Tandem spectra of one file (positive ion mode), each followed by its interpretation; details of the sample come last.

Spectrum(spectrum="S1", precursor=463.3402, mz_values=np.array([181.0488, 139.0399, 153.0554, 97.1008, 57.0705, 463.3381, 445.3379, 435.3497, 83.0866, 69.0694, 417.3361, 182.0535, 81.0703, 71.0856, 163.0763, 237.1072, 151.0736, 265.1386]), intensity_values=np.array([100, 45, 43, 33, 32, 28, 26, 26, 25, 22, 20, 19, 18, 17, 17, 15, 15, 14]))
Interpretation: Composition C28H47O5+; not identified further. This scan alone may not settle the call. RT = 25.0 min

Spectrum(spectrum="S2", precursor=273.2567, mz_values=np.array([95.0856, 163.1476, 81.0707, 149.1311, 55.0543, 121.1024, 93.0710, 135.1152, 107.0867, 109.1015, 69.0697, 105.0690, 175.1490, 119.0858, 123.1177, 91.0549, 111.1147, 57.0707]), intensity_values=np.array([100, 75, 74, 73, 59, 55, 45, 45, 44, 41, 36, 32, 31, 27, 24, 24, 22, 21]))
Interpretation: Composition C20H33+; not identified further. This scan alone may not settle the call. RT = 25.0 min.
Assigned peaks: 55.0543 = C4H7+; 57.0707 = C4H9+; 69.0697 = C5H9+; 91.0549 = C7H7+; 95.0856 = C7H11+; 105.0690 = C8H9+; 109.1015 = C8H13+; 119.0858 = C9H11+; 149.1311 = C11H17+; 163.1476 = C12H19+

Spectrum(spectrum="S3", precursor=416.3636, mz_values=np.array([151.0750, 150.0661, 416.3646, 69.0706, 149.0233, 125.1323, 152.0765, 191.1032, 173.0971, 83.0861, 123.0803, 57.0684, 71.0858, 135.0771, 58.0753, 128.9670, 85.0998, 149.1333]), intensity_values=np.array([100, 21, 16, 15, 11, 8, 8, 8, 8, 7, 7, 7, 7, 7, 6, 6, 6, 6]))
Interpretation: Low-mass fragments fit 125.1323 C9H17+, 123.0803 C8H11O+, 71.0858 C5H11+. RT = 25.0 min

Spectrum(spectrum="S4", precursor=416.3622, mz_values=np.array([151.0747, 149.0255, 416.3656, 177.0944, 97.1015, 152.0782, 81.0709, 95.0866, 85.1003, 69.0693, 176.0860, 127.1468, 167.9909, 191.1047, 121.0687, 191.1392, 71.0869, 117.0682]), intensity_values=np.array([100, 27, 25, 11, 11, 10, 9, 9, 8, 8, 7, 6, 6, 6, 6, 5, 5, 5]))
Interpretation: Low-mass fragments fit 97.1015 C7H13+, 69.0693 C5H9+. RT = 25.0 min

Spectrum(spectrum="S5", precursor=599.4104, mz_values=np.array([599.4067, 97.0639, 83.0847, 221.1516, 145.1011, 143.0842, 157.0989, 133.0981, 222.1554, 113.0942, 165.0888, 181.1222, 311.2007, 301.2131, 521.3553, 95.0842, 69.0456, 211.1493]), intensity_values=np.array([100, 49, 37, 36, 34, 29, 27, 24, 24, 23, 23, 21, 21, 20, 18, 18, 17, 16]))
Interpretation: Low-mass fragments fit 145.1011 C11H13+, 83.0847 C6H11+. RT = 25.0 min

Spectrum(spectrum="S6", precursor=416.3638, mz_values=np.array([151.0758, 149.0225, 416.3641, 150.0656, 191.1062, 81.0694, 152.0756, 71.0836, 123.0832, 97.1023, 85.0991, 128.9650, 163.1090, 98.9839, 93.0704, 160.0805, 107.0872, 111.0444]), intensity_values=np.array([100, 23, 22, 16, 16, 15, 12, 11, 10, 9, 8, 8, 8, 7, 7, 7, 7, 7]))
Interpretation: Low-mass fragments fit 111.0444 C6H7O2+, 81.0694 C6H9+. RT = 25.1 min

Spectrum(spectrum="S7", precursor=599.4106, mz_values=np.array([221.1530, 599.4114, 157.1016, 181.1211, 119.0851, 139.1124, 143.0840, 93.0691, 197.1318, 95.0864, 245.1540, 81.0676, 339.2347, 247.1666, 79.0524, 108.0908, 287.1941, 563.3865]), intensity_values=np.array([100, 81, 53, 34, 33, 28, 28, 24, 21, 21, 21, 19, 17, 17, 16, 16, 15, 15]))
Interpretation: Low-mass fragments fit 119.0851 C9H11+, 93.0691 C7H9+. RT = 25.1 min

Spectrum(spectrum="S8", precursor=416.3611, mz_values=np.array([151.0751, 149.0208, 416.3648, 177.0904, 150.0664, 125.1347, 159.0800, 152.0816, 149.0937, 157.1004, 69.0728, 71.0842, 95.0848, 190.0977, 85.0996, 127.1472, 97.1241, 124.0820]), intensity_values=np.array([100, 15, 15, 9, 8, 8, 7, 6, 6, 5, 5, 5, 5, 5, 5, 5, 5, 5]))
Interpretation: Low-mass fragments fit 157.1004 C12H13+, 152.0816 C7H10N3O+, 95.0848 C7H11+. RT = 25.1 min

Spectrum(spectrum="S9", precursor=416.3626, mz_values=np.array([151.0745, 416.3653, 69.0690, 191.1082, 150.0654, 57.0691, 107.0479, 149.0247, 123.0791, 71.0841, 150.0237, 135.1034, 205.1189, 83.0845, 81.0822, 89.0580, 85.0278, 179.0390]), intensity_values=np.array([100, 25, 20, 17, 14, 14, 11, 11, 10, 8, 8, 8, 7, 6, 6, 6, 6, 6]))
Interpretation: Low-mass fragments fit 85.0278 C4H5O2+, 69.0690 C5H9+, 57.0691 C4H9+. RT = 25.1 min

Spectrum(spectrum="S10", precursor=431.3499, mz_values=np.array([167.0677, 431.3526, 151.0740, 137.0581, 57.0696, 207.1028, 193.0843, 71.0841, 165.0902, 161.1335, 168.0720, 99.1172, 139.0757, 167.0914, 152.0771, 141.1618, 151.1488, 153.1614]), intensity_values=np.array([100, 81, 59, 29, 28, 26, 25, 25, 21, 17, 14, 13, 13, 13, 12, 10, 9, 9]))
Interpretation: Tentative composition C28H47O3+. RT = 25.1 min

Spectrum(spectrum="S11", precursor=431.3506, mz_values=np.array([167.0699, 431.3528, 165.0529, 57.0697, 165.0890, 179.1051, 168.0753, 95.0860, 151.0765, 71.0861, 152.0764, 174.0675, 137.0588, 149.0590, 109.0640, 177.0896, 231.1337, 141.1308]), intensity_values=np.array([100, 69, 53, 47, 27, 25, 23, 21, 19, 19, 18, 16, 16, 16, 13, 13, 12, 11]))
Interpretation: Tentative composition C28H47O3+. RT = 25.1 min.
Assigned peaks: 57.0697 = C4H9+; 71.0861 = C5H11+; 95.0860 = C7H11+; 109.0640 = C7H9O+; 137.0588 = C8H9O2+; 149.0590 = C9H9O2+; 167.0699 = C9H11O3+; 174.0675 = C11H10O2+•; 177.0896 = C11H13O2+; 431.3528 = C28H47O3+ (precursor)

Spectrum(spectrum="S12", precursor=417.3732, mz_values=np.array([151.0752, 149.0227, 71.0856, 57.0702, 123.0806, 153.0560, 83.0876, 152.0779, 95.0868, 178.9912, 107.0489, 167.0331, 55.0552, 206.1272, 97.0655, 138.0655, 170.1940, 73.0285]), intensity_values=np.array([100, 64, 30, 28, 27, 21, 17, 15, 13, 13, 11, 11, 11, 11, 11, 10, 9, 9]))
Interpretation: Low-mass fragments fit 151.0752 C9H11O2+, 138.0655 C6H8N3O+, 123.0806 C8H11O+, 107.0489 C7H7O+, 73.0285 C3H5O2+, 71.0856 C5H11+, 57.0702 C4H9+. RT = 25.2 min

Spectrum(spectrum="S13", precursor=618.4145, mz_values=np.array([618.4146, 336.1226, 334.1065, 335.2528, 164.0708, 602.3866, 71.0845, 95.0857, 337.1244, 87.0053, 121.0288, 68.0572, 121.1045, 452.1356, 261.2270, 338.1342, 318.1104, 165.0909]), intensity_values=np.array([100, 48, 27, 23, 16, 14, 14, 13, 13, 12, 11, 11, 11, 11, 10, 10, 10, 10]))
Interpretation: Low-mass fragments fit 165.0909 C10H13O2+, 95.0857 C7H11+. RT = 25.2 min

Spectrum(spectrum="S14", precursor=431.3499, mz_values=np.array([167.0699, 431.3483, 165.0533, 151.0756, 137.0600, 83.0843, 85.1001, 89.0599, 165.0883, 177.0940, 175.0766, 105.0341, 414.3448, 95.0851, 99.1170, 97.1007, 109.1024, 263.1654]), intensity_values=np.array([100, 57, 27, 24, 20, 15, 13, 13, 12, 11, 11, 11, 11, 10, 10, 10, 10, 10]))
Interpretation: Tentative composition C28H47O3+. RT = 25.2 min.
Assigned peaks: 85.1001 = C6H13+; 95.0851 = C7H11+; 97.1007 = C7H13+; 99.1170 = C7H15+; 105.0341 = C7H5O+; 137.0600 = C8H9O2+; 151.0756 = C9H11O2+; 165.0533 = C9H9O3+; 167.0699 = C9H11O3+; 431.3483 = C28H47O3+ (precursor)

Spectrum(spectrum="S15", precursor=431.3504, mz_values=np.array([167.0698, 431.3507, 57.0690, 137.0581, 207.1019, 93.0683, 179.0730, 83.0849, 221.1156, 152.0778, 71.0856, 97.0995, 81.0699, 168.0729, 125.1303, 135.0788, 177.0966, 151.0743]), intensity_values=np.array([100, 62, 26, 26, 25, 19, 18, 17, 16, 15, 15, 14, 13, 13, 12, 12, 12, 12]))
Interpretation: Tentative composition C28H47O3+. RT = 25.2 min.
Assigned peaks: 57.0690 = C4H9+; 71.0856 = C5H11+; 81.0699 = C6H9+; 83.0849 = C6H11+; 151.0743 = C9H11O2+; 167.0698 = C9H11O3+; 207.1019 = C12H15O3+; 431.3507 = C28H47O3+ (precursor)

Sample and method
Organism or sample type: Nepenthes x ventrata
Acquired on: Bruker Daltonics maXis series
Preparation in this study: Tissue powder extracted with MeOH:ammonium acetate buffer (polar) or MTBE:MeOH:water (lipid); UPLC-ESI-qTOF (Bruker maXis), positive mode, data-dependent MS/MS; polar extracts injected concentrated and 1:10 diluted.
Method: concentrated injection, positive mode
Treatment: fed Drosophila melanogaster
Extract: polar (methanol buffer)
Time: 72 h
Material: leaf blade
Project: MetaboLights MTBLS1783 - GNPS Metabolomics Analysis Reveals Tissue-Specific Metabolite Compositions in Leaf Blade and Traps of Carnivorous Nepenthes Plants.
